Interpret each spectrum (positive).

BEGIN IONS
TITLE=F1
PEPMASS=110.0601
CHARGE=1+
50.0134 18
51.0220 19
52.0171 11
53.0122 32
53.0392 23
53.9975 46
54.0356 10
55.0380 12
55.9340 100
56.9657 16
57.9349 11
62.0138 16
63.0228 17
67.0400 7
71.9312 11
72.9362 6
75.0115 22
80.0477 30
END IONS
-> Main product ions: 80.0477 C5H6N+, 53.9975 C2NO+, 53.0392 C4H5+, 51.0220 C4H3+. C6H8NO+; most likely C6H7NO as [M+H]+. No structure assigned. Elutes at 0.5 min.

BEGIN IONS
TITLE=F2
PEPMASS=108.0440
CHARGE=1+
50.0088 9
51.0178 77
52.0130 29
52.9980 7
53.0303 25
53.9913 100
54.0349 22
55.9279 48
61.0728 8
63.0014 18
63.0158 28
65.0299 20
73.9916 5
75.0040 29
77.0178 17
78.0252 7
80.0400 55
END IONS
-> The ion is C6H6NO+. A better scan would help confirm this. Much of the strong signal is not assigned to this ion. Elutes at 0.4 min.

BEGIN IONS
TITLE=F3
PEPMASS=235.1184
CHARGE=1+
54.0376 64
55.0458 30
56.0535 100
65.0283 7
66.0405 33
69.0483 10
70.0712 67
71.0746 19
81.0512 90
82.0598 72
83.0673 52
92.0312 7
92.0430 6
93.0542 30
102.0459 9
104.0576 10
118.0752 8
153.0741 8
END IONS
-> The ion is C11H15N4O2+. A better scan would help confirm this. Much of the strong signal is not assigned to this ion. Elutes at 0.5 min.

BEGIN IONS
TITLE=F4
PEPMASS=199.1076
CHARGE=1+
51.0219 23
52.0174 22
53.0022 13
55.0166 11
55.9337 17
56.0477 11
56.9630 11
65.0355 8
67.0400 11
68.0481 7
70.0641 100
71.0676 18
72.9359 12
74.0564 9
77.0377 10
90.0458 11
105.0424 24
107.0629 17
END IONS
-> Fragments: 70.0641 C4H8N+, 51.0219 C4H3+. Best ion formula, uncertain: C9H15N2O3+. Elutes at 0.5 min.

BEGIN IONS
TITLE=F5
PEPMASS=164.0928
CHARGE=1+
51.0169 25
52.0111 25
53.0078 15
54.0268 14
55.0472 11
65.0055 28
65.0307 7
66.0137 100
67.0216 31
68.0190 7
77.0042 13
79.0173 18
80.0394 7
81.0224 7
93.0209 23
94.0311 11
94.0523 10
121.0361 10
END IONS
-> The ion is C7H10N5+. A better scan would help confirm this. Much of the strong signal is not assigned to this ion. Elutes at 0.5 min.

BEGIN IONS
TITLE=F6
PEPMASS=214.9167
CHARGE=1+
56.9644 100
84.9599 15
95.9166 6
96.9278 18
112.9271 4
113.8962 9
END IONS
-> Reads as inorganic or metal-containing ion. Elutes at 0.3 min.

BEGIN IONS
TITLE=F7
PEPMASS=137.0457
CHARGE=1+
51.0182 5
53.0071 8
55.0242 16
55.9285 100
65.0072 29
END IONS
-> The ion is C5H5N4O+. A better scan would help confirm this. Much of the strong signal is not assigned to this ion. Elutes at 0.5 min.

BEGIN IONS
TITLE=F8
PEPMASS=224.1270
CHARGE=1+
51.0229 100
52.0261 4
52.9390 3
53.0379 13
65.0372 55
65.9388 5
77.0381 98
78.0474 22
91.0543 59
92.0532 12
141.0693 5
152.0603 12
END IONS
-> The ion is C12H18NO3+. A better scan would help confirm this. Elutes at 0.2 min.

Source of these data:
Organism or sample type: Antarctic bacteria
Instrument: Agilent QTOF
Medium: IMA
Dataset: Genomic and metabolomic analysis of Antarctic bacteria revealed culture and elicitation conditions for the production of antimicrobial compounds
